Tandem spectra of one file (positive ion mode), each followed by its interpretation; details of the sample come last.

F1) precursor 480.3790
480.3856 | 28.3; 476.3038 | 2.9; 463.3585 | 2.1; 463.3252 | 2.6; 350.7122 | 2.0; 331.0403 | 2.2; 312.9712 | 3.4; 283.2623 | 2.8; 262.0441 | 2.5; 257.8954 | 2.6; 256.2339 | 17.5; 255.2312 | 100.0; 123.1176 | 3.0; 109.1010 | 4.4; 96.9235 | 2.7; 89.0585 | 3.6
Candidate ion formulas, none certain: C27H50N3O4+ (54% of fragment height). Eluted at 452 s.

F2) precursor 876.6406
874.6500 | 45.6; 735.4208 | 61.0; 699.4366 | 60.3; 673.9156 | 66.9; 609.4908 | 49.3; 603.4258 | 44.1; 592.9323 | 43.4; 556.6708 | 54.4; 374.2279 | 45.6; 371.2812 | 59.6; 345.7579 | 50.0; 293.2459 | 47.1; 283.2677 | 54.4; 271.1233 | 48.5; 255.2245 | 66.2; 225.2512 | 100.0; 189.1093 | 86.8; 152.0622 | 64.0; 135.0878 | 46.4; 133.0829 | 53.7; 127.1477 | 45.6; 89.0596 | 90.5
Low-mass fragments fit 127.1477 C9H19+, 89.0596 C4H9O2+. Eluted at 464 s.

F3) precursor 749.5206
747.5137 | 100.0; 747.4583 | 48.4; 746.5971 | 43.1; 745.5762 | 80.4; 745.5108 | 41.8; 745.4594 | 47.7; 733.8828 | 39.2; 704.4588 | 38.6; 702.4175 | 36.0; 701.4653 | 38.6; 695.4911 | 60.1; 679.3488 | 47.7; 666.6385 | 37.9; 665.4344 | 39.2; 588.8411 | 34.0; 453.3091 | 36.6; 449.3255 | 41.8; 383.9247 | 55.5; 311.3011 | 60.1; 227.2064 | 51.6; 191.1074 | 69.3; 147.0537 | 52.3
Precursor loses C2H7N to 704.4588, 3 H2O to 695.4911. Eluted at 470 s.

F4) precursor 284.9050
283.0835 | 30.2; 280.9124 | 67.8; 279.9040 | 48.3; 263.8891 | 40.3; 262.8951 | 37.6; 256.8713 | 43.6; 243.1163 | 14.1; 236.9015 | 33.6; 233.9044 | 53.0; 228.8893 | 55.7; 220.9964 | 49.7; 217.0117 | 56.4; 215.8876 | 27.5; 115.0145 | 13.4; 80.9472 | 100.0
Precursor loses C2H4 to 256.8713, CH4S to 236.9015. Eluted at 543 s.

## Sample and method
Species: Homo sapiens
Mass spectrometer: maXis
Preparation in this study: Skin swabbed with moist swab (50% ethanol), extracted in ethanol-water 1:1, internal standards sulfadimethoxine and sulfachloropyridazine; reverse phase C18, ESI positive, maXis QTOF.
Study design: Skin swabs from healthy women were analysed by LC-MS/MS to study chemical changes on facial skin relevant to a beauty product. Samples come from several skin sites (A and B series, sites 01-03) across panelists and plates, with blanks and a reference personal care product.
Extract: ethanol-water 1:1
Method: C18 reverse phase, ESI positive, maXis
Material: facial skin swab
Clinical group: healthy
Data set: Shiseido skin samples
Tags: skin, beauty products
MassIVE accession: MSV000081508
